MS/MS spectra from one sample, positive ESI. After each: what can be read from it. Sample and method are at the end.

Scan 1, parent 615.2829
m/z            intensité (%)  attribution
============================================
129.104        20             C6H13N2O+
147.073        6
150.058        11             C5H12NO2S+
181.093        6              C4H13N4O4+
199.103        11
205.096        14             C11H13N2O2+
209.038        8
209.095        10
222.126        6
226.141        8
247.110        100
248.117        20
249.112        14
312.125        6
338.183        6
340.038        7
341.193        7
351.141        6
351.170        10
359.149        6
372.152        6
377.165        6
389.165        6
466.224        12
615.285        18             C26H43N6O9S+ precursor
Which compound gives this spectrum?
C26H43N6O9S+; most likely C26H42N6O9S as [M+H]+. No structure assigned. This scan alone may not settle the call. Confidence 0.88. It comes off at 1.5 min.
Structure candidates for C26H42N6O9S [M+H]+, most likely first: CSCCC(NC(=O)C1CCCN1C(=O)C(CCC(=O)O)NC(=O)C(CCCCN)NC(=O)C1CCC(=O)N1)C(=O)O (in silico) 0.16; not listed 0.84

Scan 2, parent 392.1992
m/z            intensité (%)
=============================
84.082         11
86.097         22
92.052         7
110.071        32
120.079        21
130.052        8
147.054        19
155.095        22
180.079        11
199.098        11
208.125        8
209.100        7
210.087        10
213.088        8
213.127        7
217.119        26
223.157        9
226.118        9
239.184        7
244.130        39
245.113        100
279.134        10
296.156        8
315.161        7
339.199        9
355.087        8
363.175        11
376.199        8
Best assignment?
Low-mass fragments fit 86.097 C5H12N+, 84.082 C5H10N+. Formula candidates: C20H30N3O3S+ (96% of fragment height). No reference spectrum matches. It comes off at 2.4 min.

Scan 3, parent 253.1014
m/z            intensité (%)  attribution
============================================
77.037         7              C6H5+
84.042         9
93.044         15             C5H5N2+
95.062         6              C5H7N2+
97.010         9              C5H5S+
103.052        6              C3H7N2O2+
110.068        8
111.075        5
112.021        6              C5H6NS+
129.102        5              C6H13N2O+
130.122        5
131.073        8
133.086        6
138.032        7
148.105        5
151.045        8
158.097        6              C11H12N+
164.053        100            C9H10NS+
165.059        37
171.100        6
176.132        9
186.102        7
189.144        5
190.123        6              C12H16NO+
210.057        87             C10H12NO2S+
211.059        28
212.057        8
221.031        6
Best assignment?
C12H17N2O2S+; most likely C12H16N2O2S as [M+H]+. No structure assigned. Confidence 0.72. It comes off at 2.4 min.

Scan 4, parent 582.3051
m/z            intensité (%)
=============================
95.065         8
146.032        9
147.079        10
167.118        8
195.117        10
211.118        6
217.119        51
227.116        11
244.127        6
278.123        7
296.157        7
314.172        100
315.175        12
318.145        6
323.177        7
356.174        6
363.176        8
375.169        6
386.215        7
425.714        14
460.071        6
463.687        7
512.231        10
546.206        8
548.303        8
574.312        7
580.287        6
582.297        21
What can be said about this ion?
Formula: undetermined. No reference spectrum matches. It comes off at 2.5 min.

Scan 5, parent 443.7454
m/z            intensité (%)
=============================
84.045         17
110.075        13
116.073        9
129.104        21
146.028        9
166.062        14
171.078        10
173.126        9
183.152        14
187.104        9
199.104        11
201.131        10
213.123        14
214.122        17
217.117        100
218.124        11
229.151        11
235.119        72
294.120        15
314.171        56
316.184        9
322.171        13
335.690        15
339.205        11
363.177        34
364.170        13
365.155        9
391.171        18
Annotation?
Low-mass fragments fit 129.104 C6H13N2O+. Formula: undetermined. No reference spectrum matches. It comes off at 2.5 min.

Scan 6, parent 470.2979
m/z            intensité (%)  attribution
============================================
84.080         10             C5H10N+
86.094         8
87.100         8
110.070        8              C5H8N3+
120.079        10
126.053        11
129.103        12             C6H13N2O+
130.051        11             C5H8NO3+
147.077        42             C5H11N2O3+
156.078        7
169.136        13
183.149        100            C10H19N2O+
184.153        21
197.089        9              C4H13N4O5+
197.126        7
199.092        7              C5H15N2O6+
211.141        35             C6H19N4O4+
217.115        10
227.104        11
237.123        7              C12H17N2O3+
244.164        7              C11H22N3O3+
255.129        8              C7H19N4O6+
257.041        8
260.159        18             C11H22N3O4+
357.211        22             C16H29N4O5+
358.213        10
389.690        7
470.301        9              C22H40N5O6+ precursor
What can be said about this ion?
Best ion formula, uncertain: C22H40N5O6+. Confidence 0.53. It comes off at 2.6 min.

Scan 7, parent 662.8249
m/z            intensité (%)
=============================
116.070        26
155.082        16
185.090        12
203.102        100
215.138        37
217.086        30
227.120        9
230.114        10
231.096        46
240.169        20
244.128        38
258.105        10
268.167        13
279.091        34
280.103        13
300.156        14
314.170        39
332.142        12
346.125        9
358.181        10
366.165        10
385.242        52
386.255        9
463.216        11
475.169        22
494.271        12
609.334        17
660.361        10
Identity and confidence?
Low-mass fragments fit 116.070 C5H10NO2+. Formula: undetermined. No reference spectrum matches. It comes off at 2.8 min.

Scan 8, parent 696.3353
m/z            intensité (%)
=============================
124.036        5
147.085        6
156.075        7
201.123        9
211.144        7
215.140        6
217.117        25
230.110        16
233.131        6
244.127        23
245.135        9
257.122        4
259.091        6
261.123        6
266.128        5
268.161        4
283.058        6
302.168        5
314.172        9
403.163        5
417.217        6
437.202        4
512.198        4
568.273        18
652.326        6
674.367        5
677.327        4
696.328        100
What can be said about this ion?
C32H47N7NaO9+; most likely C32H47N7O9 as [M+Na]+. No structure assigned. This ion alone may not settle the call. Confidence 0.83. It comes off at 2.8 min.

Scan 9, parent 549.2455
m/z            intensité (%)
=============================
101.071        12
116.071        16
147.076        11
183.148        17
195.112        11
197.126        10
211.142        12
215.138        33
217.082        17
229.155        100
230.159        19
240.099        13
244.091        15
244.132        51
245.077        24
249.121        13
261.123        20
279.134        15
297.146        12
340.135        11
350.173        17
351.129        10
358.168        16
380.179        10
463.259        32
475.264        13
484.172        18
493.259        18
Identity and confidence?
Low-mass fragments fit 116.071 C5H10NO2+, 101.071 C4H9N2O+. Formula: undetermined. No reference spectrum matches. It comes off at 2.9 min.

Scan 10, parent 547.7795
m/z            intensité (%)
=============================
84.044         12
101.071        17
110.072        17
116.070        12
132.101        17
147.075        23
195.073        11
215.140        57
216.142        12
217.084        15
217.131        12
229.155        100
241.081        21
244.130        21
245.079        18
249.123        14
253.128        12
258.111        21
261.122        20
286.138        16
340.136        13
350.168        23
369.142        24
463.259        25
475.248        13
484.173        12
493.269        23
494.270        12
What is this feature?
Low-mass fragments fit 116.070 C5H10NO2+, 101.071 C4H9N2O+. Formula: undetermined. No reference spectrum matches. It comes off at 2.9 min.

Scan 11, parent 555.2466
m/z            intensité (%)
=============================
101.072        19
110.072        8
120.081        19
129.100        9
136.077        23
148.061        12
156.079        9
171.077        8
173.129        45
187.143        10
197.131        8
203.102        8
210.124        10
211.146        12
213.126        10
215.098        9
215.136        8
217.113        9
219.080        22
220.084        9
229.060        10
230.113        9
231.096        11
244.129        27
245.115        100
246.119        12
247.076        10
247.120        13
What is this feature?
Low-mass fragments fit 101.072 C4H9N2O+. Formula: undetermined. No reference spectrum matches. It comes off at 2.9 min.

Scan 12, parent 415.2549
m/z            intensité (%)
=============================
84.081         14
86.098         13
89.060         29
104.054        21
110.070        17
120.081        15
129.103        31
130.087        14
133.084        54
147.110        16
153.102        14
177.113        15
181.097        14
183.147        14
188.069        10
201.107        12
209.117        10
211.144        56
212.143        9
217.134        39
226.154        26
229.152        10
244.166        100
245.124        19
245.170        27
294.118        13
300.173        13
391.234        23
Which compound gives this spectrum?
Low-mass fragments fit 89.060 C4H9O2+, 86.098 C5H12N+, 84.081 C5H10N+. Formula: undetermined. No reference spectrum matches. It comes off at 2.9 min.

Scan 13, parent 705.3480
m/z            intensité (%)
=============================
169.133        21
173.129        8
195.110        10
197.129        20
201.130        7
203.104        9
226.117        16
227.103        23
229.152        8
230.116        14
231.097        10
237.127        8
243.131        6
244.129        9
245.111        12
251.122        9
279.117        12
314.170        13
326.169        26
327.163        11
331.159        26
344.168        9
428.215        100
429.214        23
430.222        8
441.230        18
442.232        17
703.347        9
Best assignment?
Formula: undetermined. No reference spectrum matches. It comes off at 3.0 min.

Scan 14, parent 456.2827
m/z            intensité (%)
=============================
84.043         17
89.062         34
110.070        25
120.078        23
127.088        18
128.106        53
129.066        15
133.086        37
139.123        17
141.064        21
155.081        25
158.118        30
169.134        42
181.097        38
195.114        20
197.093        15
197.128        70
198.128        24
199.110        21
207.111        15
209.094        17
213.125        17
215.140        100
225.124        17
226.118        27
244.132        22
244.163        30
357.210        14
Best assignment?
Formula: undetermined. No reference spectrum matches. It comes off at 3.0 min.

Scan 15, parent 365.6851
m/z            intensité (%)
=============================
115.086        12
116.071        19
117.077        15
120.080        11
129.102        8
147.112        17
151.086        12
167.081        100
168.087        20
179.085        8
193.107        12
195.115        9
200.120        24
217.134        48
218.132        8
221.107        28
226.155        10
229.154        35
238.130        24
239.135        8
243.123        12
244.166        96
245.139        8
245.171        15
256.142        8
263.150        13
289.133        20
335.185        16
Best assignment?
Low-mass fragments fit 116.071 C5H10NO2+, 115.086 C5H11N2O+. Formula: undetermined. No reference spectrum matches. It comes off at 3.5 min.

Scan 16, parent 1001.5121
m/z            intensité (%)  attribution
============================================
120.082        4              C8H10N+
155.081        5
211.137        4
215.135        6
229.156        12             C11H21N2O3+
230.112        7
244.139        4
245.129        6
316.186        5
341.178        6
360.192        5
391.185        4
428.216        5
440.253        5
472.226        5
497.270        4
503.202        5
530.296        13
532.303        5
552.291        9
553.285        5
594.326        19
595.328        20
653.364        4
741.386        8
772.395        8
999.555        4
1001.504       100            C50H69N10O12+ precursor
Which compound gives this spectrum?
Best ion formula, uncertain: C50H69N10O12+. Confidence 0.54. It comes off at 3.7 min.
Structure candidates for C50H68N10O12 [M+H]+, most likely first: CCC(C)C(NC(=O)C1CCCN1C(=O)CNC(=O)C1CCCN1C(=O)C(Cc1ccccc1)NC(=O)C1CCCN1C(=O)C(N)Cc1ccc(O)cc1)C(=O)N1CCCC1C(=O)NC(CC(N)=O)C(=O)O 0.15; not listed 0.85

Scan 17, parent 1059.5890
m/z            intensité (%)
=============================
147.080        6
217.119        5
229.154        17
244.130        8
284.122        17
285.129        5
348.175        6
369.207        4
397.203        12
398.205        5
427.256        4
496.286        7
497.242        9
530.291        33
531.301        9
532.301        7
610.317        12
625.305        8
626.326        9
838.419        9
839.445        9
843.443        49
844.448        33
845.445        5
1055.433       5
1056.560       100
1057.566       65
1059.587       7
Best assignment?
Best ion formula, uncertain: C54H79N10O12+. This ion alone may not settle the call. It comes off at 3.7 min.

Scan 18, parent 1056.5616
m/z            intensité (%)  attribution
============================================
229.155        14             C11H21N2O3+
230.112        16
244.128        4
284.126        12
341.174        5
369.211        5
397.209        35
428.207        10
440.247        6
488.277        4
496.282        14
497.228        7
498.234        4
530.299        16
531.302        5
610.322        20
611.322        7
625.322        15
709.385        16
710.403        9
712.374        6
838.434        16
839.431        4
843.447        46
844.454        36
845.441        13
925.464        8
1056.552       100            C46H78N11O17+ precursor
What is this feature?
Best ion formula, uncertain: C46H78N11O17+. Confidence 0.69. It comes off at 3.7 min.

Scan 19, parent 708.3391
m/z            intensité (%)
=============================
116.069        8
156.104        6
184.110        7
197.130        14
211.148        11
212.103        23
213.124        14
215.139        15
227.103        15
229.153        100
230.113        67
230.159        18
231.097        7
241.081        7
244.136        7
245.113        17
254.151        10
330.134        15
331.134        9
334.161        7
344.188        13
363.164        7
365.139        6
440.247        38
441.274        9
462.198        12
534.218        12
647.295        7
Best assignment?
Low-mass fragments fit 116.069 C5H10NO2+. Formula: undetermined. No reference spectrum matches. It comes off at 3.9 min.

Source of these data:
Instrument: maXis
Sample: treatment: Cholic acid; setting: bioreactor; time: 24 h
Title: Bile Acid Bioreactor Samples
